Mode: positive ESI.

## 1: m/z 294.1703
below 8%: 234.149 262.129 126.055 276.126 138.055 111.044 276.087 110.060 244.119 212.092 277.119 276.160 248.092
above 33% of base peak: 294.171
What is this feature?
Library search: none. No formula scored well. Fragments with one fitting formula: 138.055 C7H8NO2+, 126.055 C6H8NO2+, 111.044 C6H7O2+, 110.060 C6H8NO+. tR 113 s.

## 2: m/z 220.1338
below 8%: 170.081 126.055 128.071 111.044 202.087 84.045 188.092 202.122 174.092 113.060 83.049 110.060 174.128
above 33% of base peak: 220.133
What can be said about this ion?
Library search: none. No formula scored well. Fragments with one fitting formula: 174.128 C12H16N+, 128.071 C6H10NO2+, 126.055 C6H8NO2+, 113.060 C6H9O2+, 111.044 C6H7O2+, 110.060 C6H8NO+, 84.045 C4H6NO+, 83.049 C5H7O+. Commonly read as 84.045 (glutamate or glutamine fragment), though other structures fit. tR 114 s.

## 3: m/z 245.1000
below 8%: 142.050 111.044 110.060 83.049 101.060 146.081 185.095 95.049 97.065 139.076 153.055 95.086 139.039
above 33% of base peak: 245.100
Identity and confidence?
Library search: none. No formula scored well. Fragments with one fitting formula: 110.060 C6H8NO+, 101.060 C5H9O2+, 95.086 C7H11+, 95.049 C6H7O+, 83.049 C5H7O+. tR 114 s.

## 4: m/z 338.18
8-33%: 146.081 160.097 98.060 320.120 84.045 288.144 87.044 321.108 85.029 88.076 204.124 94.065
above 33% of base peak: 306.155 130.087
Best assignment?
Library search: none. No formula scored well. Fragments with one fitting formula: 160.097 C7H14NO3+, 146.081 C6H12NO3+, 130.087 C6H12NO2+, 98.060 C5H8NO+, 94.065 C6H8N+, 88.076 C4H10NO+, 87.044 C4H7O2+, 85.029 C4H5O2+, 84.045 C4H6NO+. Commonly read as 84.045 (glutamate or glutamine fragment), though other structures fit. tR 114 s.

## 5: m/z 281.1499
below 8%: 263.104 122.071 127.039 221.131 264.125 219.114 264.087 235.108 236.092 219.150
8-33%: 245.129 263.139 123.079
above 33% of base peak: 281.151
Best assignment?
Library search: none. No formula scored well. Fragments with one fitting formula: 127.039 C6H7O3+, 122.071 C6H8N3+. tR 115 s.

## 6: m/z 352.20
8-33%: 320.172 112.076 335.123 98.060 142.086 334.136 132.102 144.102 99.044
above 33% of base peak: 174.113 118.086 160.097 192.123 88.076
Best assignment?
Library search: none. No formula scored well. Fragments with one fitting formula: 174.113 C8H16NO3+, 160.097 C7H14NO3+, 144.102 C7H14NO2+, 142.086 C7H12NO2+, 132.102 C6H14NO2+, 118.086 C5H12NO2+, 112.076 C6H10NO+, 99.044 C5H7O2+, 98.060 C5H8NO+, 88.076 C4H10NO+. tR 115 s.

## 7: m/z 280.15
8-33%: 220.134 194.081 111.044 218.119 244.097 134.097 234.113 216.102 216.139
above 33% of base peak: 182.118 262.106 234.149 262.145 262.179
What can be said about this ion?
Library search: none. No formula scored well. Fragments with one fitting formula: 134.097 C9H12N+. tR 116 s.

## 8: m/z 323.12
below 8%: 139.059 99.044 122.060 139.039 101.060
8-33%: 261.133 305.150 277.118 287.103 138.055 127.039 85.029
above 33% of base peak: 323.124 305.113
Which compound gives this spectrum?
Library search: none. No formula scored well. Fragments with one fitting formula: 139.039 C7H7O3+, 138.055 C7H8NO2+, 127.039 C6H7O3+, 122.060 C7H8NO+, 101.060 C5H9O2+, 99.044 C5H7O2+, 85.029 C4H5O2+. tR 116 s.

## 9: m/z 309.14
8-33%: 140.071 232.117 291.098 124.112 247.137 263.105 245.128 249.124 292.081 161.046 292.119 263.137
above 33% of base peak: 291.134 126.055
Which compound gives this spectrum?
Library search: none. No formula scored well. Fragments with one fitting formula: 140.071 C7H10NO2+, 126.055 C6H8NO2+, 124.112 C8H14N+. tR 117 s.

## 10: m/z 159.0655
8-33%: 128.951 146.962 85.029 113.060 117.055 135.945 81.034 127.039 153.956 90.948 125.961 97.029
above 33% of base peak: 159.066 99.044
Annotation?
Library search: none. No formula scored well. Fragments with one fitting formula: 127.039 C6H7O3+, 117.055 C5H9O3+, 113.060 C6H9O2+, 99.044 C5H7O2+, 97.029 C5H5O2+, 85.029 C4H5O2+, 81.034 C5H5O+. tR 118 s.

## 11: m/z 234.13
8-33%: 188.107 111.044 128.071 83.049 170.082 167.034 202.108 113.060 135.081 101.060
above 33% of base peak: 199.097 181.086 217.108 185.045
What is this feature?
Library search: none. No formula scored well. tR 118 s.

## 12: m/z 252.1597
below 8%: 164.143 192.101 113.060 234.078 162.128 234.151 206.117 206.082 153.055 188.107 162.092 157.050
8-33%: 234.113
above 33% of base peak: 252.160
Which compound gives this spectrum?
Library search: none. No formula scored well. Fragments with one fitting formula: 164.143 C11H18N+, 162.128 C11H16N+, 153.055 C8H9O3+, 113.060 C6H9O2+. tR 118 s.

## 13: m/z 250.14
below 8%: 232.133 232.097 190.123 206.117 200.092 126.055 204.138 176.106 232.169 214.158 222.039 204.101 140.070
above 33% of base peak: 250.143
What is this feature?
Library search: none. No formula scored well. Fragments with one fitting formula: 126.055 C6H8NO2+. tR 118 s.

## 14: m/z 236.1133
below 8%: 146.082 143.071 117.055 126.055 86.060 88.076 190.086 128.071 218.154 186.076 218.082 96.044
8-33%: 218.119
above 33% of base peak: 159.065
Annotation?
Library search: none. No formula scored well. Fragments with one fitting formula: 159.065 C7H11O4+, 146.082 C6H12NO3+, 143.071 C7H11O3+. tR 119 s.

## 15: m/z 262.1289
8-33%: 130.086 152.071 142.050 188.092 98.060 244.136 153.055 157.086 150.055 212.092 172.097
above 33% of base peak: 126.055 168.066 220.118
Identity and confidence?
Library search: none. No formula scored well. Fragments with one fitting formula: 172.097 C8H14NO3+, 157.086 C8H13O3+, 142.050 C6H8NO3+, 130.086 C6H12NO2+, 126.055 C6H8NO2+, 98.060 C5H8NO+. tR 119 s.

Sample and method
Source given for the study: environmental samples
MS platform: Q Exactive
Setting: coral reef, Moorea
Material: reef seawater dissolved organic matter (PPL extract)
Extract: solid-phase extraction (PPL)
Dataset: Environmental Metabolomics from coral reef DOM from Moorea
